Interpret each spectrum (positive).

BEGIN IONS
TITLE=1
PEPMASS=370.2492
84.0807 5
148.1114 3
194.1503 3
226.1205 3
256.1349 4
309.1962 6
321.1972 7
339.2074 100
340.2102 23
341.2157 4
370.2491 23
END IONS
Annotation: Likely formula C22H31N3O2 ([M+H]+, ion C22H32N3O2+). Elutes at 144 s.

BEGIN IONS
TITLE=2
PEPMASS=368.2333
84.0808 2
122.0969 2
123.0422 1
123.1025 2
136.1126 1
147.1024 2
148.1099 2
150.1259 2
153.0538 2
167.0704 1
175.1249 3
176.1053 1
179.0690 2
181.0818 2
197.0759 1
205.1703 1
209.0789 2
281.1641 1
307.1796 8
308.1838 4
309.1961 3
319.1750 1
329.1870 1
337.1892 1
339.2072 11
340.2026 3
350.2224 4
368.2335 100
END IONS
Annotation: Losses from the precursor: H2O to 350.2224, CH5N to 337.1892. Fragments with one fitting formula: 167.0704 C9H11O3+, 84.0808 C5H10N+. Elutes at 148 s.

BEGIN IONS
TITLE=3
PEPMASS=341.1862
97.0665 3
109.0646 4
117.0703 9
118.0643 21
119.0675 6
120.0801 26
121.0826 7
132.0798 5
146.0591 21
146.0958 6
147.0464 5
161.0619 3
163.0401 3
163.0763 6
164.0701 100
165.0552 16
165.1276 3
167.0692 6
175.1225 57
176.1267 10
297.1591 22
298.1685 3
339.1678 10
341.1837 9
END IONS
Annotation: Likely formula C20H24N2O3 ([M+H]+, ion C20H25N2O3+). (p = 0.74). Elutes at 162 s.

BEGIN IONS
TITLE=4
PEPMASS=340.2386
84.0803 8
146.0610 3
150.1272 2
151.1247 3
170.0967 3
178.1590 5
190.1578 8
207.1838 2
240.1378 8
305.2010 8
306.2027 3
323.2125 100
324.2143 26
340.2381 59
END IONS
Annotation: Losses from the precursor: NH3 to 323.2125. Likely formula C21H29N3O ([M+H]+, ion C21H30N3O+). Elutes at 167 s.

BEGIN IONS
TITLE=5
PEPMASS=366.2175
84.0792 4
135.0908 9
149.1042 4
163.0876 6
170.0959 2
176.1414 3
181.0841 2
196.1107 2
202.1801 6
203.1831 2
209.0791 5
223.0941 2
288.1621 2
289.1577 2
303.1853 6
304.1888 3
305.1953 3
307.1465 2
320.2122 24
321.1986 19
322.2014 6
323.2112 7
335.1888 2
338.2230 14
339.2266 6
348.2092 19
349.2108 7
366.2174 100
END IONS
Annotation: Losses from the precursor: CO to 338.2230, HNCO to 323.2112, CH2O2 to 320.2122. Likely formula C22H27N3O2 ([M+H]+, ion C22H28N3O2+). Elutes at 174 s.

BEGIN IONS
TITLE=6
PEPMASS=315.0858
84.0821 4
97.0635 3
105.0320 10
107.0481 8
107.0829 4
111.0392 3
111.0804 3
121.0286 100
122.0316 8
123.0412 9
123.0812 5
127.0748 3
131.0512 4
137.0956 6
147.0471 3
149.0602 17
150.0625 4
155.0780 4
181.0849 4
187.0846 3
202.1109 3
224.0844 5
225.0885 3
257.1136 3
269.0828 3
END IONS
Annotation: Tentative composition C17H15O6+. (p = 0.53). Elutes at 174 s.

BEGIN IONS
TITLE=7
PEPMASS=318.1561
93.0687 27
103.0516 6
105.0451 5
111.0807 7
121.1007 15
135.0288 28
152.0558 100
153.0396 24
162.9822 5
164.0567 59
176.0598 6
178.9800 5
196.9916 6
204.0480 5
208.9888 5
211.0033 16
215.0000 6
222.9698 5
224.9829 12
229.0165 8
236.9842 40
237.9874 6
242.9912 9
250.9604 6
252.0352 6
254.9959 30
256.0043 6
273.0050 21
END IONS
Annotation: Tentative composition C15H20N5O3+. (p = 0.68). Elutes at 184 s.

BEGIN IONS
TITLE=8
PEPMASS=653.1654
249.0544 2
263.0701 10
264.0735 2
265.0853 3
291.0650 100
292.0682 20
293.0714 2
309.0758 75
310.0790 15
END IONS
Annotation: Tentative composition C36H29O12+. (p = 0.78). Elutes at 189 s.

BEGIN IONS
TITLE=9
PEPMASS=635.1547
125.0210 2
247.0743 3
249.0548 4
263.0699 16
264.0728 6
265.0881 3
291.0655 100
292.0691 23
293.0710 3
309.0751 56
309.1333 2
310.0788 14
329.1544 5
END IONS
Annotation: Tentative composition C36H27O11+. (p = 0.67). Elutes at 189 s.
Candidates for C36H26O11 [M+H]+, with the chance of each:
  C=C(C)c1ccc(-c2c(C(=O)O)ccc(C(=O)OC(=O)c3ccc(C(=O)O)c(-c4ccc(C(=C)C)cc4)c3C(=O)O)c2C(=O)O)cc1: 10%
  other: 90%

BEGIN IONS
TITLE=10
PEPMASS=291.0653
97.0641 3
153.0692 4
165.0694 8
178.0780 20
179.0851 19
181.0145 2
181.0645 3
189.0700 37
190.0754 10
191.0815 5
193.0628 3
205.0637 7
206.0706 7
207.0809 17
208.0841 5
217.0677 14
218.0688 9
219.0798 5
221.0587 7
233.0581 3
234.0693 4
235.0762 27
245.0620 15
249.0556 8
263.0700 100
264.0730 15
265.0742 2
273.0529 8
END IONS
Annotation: Losses from the precursor: CO to 263.0700. Likely formula C18H10O4 ([M+H]+, ion C18H11O4+). (p = 0.84). Elutes at 190 s.
Candidates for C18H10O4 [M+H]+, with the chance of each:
  8-(2-oxochromen-8-yl)chromen-2-one, O=c1ccc2cccc(-c3cccc4ccc(=O)oc34)c2o1: 25%
  Lachnanthopyrone, O=C1C(O)=Cc2coc(=O)c3ccc(-c4ccccc4)c1c23: 7%
  7-oxo-3-phenylfuro[3,2-g]chromene-5-carbaldehyde, O=Cc1cc(=O)oc2cc3occ(-c4ccccc4)c3cc12: 5%
  other: 63%

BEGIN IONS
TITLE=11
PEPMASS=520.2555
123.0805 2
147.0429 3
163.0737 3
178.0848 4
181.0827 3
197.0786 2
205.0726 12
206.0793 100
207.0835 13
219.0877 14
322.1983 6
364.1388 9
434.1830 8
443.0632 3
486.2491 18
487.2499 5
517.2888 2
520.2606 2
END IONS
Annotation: No confident match or formula. Elutes at 204 s.

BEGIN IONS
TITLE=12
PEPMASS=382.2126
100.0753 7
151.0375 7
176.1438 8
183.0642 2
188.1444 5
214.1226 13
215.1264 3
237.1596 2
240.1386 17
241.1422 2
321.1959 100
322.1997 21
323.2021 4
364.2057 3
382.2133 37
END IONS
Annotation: Tentative composition C22H28N3O3+. (p = 0.55). Elutes at 206 s.

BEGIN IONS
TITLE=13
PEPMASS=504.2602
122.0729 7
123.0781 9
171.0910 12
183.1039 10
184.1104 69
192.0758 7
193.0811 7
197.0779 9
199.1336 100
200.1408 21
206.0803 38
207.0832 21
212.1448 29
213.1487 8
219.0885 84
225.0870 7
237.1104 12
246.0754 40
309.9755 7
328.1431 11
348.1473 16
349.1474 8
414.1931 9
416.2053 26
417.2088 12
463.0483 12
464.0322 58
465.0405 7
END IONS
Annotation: Fragments with one fitting formula: 171.0910 C11H11N2+. Elutes at 208 s.

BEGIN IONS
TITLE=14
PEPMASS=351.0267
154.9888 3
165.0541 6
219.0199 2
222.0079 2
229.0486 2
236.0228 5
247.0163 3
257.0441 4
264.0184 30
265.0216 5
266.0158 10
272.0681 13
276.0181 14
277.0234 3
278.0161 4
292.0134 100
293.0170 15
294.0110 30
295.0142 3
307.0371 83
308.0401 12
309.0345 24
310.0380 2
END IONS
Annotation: Losses from the precursor: CO2 to 307.0371. Tentative composition C16H12ClO7+. (p = 0.53). Elutes at 210 s.

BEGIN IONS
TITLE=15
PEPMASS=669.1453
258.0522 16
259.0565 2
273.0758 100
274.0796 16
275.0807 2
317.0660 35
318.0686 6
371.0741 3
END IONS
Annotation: Tentative composition C32H29O16+. (p = 0.74). Elutes at 216 s.

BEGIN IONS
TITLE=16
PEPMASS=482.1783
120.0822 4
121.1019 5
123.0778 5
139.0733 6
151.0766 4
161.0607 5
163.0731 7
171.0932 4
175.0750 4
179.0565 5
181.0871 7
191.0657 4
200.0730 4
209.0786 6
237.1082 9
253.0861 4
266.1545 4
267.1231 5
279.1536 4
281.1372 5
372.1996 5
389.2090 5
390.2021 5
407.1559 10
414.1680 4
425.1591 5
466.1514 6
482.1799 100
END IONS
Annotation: Tentative composition C24H29NNaO8+. Another ion of the same compound would help confirm this. Elutes at 219 s.

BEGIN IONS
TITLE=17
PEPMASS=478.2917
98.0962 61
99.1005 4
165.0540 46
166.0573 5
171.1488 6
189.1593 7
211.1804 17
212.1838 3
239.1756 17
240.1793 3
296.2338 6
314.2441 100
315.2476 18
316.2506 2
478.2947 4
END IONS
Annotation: Likely formula C25H39N3O6 ([M+H]+, ion C25H40N3O6+). (p = 0.82). Elutes at 221 s.

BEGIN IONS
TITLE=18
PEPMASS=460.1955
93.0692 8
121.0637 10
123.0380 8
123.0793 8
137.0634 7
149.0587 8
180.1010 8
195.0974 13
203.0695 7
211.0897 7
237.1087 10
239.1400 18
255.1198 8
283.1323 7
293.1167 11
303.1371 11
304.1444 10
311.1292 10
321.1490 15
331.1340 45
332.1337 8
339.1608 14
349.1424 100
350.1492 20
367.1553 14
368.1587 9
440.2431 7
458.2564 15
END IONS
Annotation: Tentative composition C24H30NO8+. This scan alone may not settle the call. Elutes at 221 s.

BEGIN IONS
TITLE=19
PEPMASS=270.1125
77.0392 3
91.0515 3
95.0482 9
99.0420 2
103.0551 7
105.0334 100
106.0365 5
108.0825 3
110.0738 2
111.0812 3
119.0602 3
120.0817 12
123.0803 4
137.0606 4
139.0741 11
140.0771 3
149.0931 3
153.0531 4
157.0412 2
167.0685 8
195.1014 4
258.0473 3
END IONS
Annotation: Candidate ion formulas, none certain: C16H16NO3+ (28% of fragment height). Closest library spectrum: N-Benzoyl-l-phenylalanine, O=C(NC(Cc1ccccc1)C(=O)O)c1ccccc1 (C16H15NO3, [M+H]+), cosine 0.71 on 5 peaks; too weak to name it. Elutes at 222 s.

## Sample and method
Source: Aspergillus flavipes
MS platform: impact HD
Preparation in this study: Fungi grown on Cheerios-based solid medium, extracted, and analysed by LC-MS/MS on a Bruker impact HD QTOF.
Sample: medium: Cheerios-based medium; material: fungal culture extract
Data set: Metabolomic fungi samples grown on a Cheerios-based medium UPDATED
